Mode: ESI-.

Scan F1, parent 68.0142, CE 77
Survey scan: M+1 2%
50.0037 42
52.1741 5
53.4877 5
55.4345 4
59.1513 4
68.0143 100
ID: Likely formula C3H3NO ([M-H]-, ion C3H2NO-). A better scan would help confirm this. RT 1151 s.
Peak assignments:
  68.0143 = C3H2NO- precursor
  50.0037 = C3N- loss of H2O

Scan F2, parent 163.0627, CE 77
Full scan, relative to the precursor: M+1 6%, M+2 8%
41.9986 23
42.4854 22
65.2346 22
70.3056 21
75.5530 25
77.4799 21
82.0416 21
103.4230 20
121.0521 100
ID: Likely formula C7H8N4O ([M-H]-, ion C7H7N4O-). RT 1151 s.
Peak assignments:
  121.0521 = C5H5N4- loss of C2H2O
  82.0416 = C3H4N3- loss of C4H3NO
  41.9986 = CNO- loss of C6H7N3

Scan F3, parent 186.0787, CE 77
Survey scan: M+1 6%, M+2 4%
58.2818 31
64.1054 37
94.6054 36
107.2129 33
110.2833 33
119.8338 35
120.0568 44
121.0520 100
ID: Best ion formula, uncertain: C9H8N5-. Much of the strong signal is not assigned to this ion. RT 1152 s.

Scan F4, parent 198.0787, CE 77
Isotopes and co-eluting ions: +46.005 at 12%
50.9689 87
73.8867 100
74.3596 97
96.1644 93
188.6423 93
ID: Ion formula C10H8N5-; adduct and structure open. A better scan would help confirm this. Much of the strong signal is not assigned to this ion. RT 1152 s.

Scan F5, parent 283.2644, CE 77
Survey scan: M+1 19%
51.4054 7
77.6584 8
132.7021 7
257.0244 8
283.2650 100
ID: Ion formula C18H35O2-; adduct and structure open. A better scan would help confirm this. RT 1152 s.

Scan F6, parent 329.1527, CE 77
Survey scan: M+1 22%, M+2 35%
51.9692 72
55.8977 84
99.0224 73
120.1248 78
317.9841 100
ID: Best ion formula, uncertain: C17H26ClO4-. A better scan would help confirm this. Much of the strong signal is not assigned to this ion. RT 1152 s.

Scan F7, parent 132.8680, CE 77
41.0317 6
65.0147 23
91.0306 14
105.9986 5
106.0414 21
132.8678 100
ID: No annotation. RT 1153 s.

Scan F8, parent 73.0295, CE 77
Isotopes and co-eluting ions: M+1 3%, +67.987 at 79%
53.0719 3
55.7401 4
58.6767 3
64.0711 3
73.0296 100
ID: Best ion formula, uncertain: C3H5O2-. A better scan would help confirm this. RT 1153 s.

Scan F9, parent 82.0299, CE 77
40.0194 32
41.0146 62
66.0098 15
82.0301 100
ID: Best ion formula, uncertain: C4H4NO-. A better scan would help confirm this. The spectrum may be mixed. RT 1154 s.

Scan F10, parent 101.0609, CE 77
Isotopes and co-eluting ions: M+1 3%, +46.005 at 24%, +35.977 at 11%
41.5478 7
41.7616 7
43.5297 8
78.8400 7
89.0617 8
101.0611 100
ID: Ion formula C5H9O2-; adduct and structure open. A better scan would help confirm this. RT 1154 s.

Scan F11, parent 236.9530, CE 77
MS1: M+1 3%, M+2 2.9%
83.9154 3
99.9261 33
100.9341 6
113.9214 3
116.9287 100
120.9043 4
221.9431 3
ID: Reads as inorganic or metal-containing ion. A better scan would help confirm this. RT 1155 s.

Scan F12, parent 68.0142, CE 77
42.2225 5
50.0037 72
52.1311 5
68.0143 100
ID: Likely formula C3H3NO ([M-H]-, ion C3H2NO-). A better scan would help confirm this. RT 1155 s.
Peak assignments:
  68.0143 = C3H2NO- precursor
  50.0037 = C3N- loss of H2O
Candidates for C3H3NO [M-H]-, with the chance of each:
  2-aminocycloprop-2-en-1-one, Nc1cc1=O: 18%
  Propiolamide, C#CC(N)=O: 6%
  2-hydroxyprop-2-enenitrile, C=C(O)C#N: 3%
  none of these: 73%

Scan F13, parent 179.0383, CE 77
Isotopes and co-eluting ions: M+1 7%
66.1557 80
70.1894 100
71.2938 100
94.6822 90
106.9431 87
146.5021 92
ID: Best ion formula, uncertain: C6H11O4S-. A better scan would help confirm this. Much of the strong signal is not assigned to this ion. RT 1155 s.

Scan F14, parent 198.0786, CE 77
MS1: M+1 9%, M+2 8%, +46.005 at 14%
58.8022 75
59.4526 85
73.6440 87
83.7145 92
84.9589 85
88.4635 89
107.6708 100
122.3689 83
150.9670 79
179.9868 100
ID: Ion formula C10H8N5-; adduct and structure open. A better scan would help confirm this. Much of the strong signal is not assigned to this ion. RT 1156 s.

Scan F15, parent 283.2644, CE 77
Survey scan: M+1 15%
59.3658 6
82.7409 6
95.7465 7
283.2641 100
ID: Best ion formula, uncertain: C18H35O2-. A better scan would help confirm this. RT 1156 s.

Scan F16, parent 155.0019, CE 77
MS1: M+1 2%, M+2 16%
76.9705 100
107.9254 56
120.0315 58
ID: Ion formula C3H7O5S-; adduct and structure open. A better scan would help confirm this. RT 1157 s.

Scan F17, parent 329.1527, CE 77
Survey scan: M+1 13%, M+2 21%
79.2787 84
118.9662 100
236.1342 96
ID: Best ion formula, uncertain: C17H26ClO4-. A better scan would help confirm this. Much of the strong signal is not assigned to this ion. RT 1158 s.

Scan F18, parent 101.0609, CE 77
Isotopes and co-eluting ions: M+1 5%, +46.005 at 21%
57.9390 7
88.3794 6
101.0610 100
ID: Ion formula C5H9O2-; adduct and structure open. A better scan would help confirm this. RT 1158 s.

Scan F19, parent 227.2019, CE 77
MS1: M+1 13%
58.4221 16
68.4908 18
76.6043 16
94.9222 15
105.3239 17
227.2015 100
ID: Best ion formula, uncertain: C14H27O2-. A better scan would help confirm this. RT 1158 s.

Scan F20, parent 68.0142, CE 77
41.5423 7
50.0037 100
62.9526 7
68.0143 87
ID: Likely formula C3H3NO ([M-H]-, ion C3H2NO-). A better scan would help confirm this. RT 1159 s.
Peak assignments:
  68.0143 = C3H2NO- precursor
  50.0037 = C3N- loss of H2O
Candidates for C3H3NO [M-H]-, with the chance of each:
  Propiolamide, C#CC(N)=O: 9%
  3-oxopropanenitrile, N#CCC=O: 7%
  2-aminocycloprop-2-en-1-one, Nc1cc1=O: 6%
  Acetyl cyanide, CC(=O)C#N: 5%
  none of these: 73%

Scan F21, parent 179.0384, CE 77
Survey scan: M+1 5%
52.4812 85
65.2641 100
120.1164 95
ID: Best ion formula, uncertain: C6H11O4S-. A better scan would help confirm this. Much of the strong signal is not assigned to this ion. RT 1159 s.

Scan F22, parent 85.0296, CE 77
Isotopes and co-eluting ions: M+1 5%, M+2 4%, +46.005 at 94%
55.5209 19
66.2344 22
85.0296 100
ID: Best ion formula, uncertain: C4H5O2-. A better scan would help confirm this. RT 1159 s.

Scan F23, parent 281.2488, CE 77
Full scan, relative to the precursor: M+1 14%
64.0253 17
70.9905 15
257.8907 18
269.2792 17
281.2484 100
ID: Ion formula C18H33O2-; adduct and structure open. RT 1159 s.

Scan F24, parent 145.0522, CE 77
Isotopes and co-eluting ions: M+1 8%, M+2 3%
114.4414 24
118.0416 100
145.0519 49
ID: Likely formula C7H6N4 ([M-H]-, ion C7H5N4-). A better scan would help confirm this. RT 1160 s.
Peak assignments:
  145.0519 = C7H5N4- precursor
  118.0416 = C6H4N3- loss of HCN

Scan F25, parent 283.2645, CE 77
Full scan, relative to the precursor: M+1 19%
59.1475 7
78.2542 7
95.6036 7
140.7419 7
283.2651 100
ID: Ion formula C18H35O2-; adduct and structure open. A better scan would help confirm this. RT 1160 s.

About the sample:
Species: Escherichia coli
MS platform: Thermo Orbitrap Exploris 240
Strain: clinical isolate
Dose: 4x MIC
Time: 0 h
Material: bacterial cell pellet
Title: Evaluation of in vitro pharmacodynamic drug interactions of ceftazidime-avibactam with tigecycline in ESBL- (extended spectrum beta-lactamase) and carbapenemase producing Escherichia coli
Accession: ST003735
